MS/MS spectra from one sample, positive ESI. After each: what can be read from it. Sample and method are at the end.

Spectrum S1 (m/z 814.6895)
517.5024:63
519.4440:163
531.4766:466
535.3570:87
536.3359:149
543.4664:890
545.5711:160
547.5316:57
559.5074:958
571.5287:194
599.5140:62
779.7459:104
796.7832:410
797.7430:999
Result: Tentative composition C51H92NO6+. Retention 25.9 min.

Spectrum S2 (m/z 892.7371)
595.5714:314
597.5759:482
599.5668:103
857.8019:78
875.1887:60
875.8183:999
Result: Tentative composition C57H98NO6+. Some main peaks are unassigned, so the spectrum may be mixed. Retention 26.2 min.

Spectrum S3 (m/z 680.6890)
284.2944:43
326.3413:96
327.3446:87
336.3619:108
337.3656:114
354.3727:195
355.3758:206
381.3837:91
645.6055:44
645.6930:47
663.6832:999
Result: The ion is C44H90NO3+. Retention 26.2 min.

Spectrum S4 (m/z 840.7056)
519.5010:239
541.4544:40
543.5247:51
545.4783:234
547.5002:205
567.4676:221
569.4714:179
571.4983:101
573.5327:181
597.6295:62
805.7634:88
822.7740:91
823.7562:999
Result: Tentative composition C53H94NO6+. Retention 26.2 min.

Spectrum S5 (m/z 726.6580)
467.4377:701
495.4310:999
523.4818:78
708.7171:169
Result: Tentative composition C44H88NO6+. Retention 26.1 min.

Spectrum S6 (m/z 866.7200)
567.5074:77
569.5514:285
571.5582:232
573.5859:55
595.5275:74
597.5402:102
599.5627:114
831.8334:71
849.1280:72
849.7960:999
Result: Tentative composition C55H96NO6+. A better scan would help confirm this. Some main peaks are unassigned, so the spectrum may be mixed. Retention 26.2 min.

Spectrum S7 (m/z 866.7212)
285.2042:52 "C16H29O4+"
311.2474:54
547.5319:999
567.5061:72
571.5384:201
573.5376:44 "C42H69+"
595.5187:332
599.5507:51 "C44H71+"
831.7259:66
849.1541:41
849.7964:655
Result: Tentative composition C55H96NO6+. A better scan would help confirm this. Estimated probability 0.84. Retention 26.3 min.

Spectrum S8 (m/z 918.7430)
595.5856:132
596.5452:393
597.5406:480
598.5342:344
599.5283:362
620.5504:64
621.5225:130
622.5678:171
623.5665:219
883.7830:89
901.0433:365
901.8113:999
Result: Tentative composition C59H98NO6+. What was isolated is the M+2 isotope of that ion. Retention 26.1 min.

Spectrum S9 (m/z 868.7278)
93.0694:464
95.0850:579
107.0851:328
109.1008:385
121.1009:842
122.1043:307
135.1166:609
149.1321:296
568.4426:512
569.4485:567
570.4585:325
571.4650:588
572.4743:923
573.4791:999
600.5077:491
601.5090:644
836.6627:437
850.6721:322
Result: The ion is C55H96NO6+. Class: Glycerolipids. What was isolated is the M+2 isotope of that ion. Estimated probability 0.91. Retention 26.2 min.

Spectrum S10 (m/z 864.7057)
339.3810:57
543.5265:71
545.4689:151 "C39H61O+"
565.4859:248 "C38H63NO2+•"
567.5953:50
569.4942:297
591.5300:47
597.5601:84 "C41H73O2+"
599.5466:999
601.5984:110
829.7452:109
846.7411:165
847.7431:889
Result: Tentative composition C55H94NO6+. Class: Glycerolipids. Estimated probability 0.80. Retention 26.1 min.

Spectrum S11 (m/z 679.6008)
95.0850:42 "C7H11+"
109.1009:35 "C8H13+"
121.1009:29 "C9H13+"
123.1166:28 "C9H15+"
135.1166:63 "C10H15+"
137.1323:25 "C10H17+"
177.1634:53 "C13H21+"
189.1635:56 "C14H21+"
191.1792:50 "C14H23+"
215.1792:42 "C16H23+"
233.1896:91 "C16H25O+"
287.2365:107 "C20H31O+"
323.3304:46 "C22H43O+"
352.3932:25
405.3510:29 "C30H45+"
423.3616:83 "C30H47O+"
473.3984:49 "C31H53O3+"
679.6013:999 "C46H79O3+ (precursor)"
Result: [M+H]+ of C46H78O3; a weak lead is CCCCCCCCCCCCCCCC(=O)OC1CCC2(C)C(CCC3(C)C2C(=O)C=C2C4C(C)C(C)CCC4(C)CCC23C)C1(C)C or something close to it. Estimated probability 0.51. Retention 26.0 min.

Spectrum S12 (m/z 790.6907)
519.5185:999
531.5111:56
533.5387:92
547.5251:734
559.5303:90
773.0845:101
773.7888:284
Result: The ion is C49H92NO6+. A better scan would help confirm this. Retention 26.2 min.

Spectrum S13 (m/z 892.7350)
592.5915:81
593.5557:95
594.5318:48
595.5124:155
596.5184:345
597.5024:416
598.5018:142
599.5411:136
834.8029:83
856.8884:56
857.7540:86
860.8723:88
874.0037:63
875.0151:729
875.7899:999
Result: Tentative composition C57H98NO6+. Some main peaks are unassigned, so the spectrum may be mixed. Retention 25.9 min.

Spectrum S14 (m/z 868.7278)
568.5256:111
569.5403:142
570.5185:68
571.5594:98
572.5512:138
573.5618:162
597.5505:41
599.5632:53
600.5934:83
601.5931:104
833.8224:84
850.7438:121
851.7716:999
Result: The ion is C55H96NO6+. What was isolated is the M+2 isotope of that ion. Retention 26.2 min.

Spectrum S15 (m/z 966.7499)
269.1788:44
359.2372:62 "C26H31O+"
361.2827:122
621.5287:75
645.5601:999 "C45H73O2+"
647.5632:584 "C44H73NO2+•"
931.8578:66
949.0807:114
949.8359:418
Result: Tentative composition C63H100NO6+. A better scan would help confirm this. Estimated probability 0.72. Retention 26.2 min.

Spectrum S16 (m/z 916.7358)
285.2086:51
311.2485:184
571.5154:83
595.5414:989 "C41H71O2+"
597.5576:992 "C41H73O2+"
599.5869:79
601.6033:110
617.5923:204
619.6025:136 "C41H79O3+"
621.5303:201 "C38H71NO5+•"
623.5564:89
645.4907:186
881.1287:46
881.8545:239
884.8200:45
897.9120:48
899.0646:383
899.8149:999
Result: Tentative composition C59H98NO6+. Class: Glycerolipids. Estimated probability 0.80. Retention 26.3 min.

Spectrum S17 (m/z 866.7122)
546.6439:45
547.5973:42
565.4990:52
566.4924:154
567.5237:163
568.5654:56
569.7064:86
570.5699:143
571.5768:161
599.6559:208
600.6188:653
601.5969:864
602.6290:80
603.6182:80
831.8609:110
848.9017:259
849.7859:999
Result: Tentative composition C55H94NO6+. What was isolated is the M+2 isotope of that ion. Retention 26.0 min.

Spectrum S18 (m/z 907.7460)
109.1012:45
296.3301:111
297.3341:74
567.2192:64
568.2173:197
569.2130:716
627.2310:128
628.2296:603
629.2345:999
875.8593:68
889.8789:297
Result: The ion is C57H99N2O6+. This ion alone may not settle the call. Some main peaks are unassigned, so the spectrum may be mixed. Retention 26.3 min.

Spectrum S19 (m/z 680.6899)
284.2945:44 "C18H38NO+"
326.3412:196 "C21H44NO+"
336.3618:203 "C23H46N+"
354.3725:379 "C23H48NO+"
372.3831:62 "C23H50NO2+"
644.6693:70 "C44H86NO+ (loss of 2 H2O)"
662.6793:999 "C44H88NO2+ (loss of H2O)"
Result: Likely the lipid Cer 44:0;O2 (C44H89NO3, [M+H]+). Estimated probability 0.87. Retention 26.2 min.

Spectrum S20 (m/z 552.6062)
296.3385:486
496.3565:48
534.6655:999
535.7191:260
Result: Tentative composition C37H78NO+. A better scan would help confirm this. Retention 26.3 min.

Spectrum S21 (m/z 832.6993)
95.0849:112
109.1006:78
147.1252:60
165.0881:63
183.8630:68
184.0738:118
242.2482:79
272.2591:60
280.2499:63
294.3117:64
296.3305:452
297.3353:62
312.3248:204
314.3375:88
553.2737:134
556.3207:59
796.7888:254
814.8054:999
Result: By mass alone: 109.1006 C8H13+, 95.0849 C7H11+. Formula: undetermined. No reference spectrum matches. Retention 25.9 min.

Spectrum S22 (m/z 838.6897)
539.5192:43 "C38H67O+"
543.5004:122 "C36H65NO2+•"
565.4803:167 "C35H65O5+"
569.5481:61 "C36H73O4+"
571.5355:40
573.5067:999 "C34H69O6+"
575.5481:83
594.6864:72
803.7842:62
820.8440:282
821.7357:442
Result: Tentative composition C53H92NO6+. Retention 25.9 min.

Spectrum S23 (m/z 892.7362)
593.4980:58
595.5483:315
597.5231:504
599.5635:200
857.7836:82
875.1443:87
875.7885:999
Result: Tentative composition C57H98NO6+. Retention 26.4 min.

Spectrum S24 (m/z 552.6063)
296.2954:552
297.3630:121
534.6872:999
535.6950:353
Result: Tentative composition C37H78NO+. Retention 25.9 min.

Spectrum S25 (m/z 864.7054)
545.5112:75 "C33H69O5+"
565.4889:215
567.4798:84
569.5940:191
597.5575:41 "C41H73O2+"
599.5616:999
601.5723:94
829.8016:85
847.0732:71
847.7546:589
Result: Tentative composition C55H94NO6+. Estimated probability 0.74. Retention 26.0 min.

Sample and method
Source given for the study: soil microbial community
Mass spectrometer: LTQ Orbitrap Velos Pro
Sample: treatment: rewetting with water to 19% gravimetric water; method: LC-MS/MS positive mode, reversed-phase lipidomics; time: 10 min after wet-up; material: arid grassland soil
Dataset: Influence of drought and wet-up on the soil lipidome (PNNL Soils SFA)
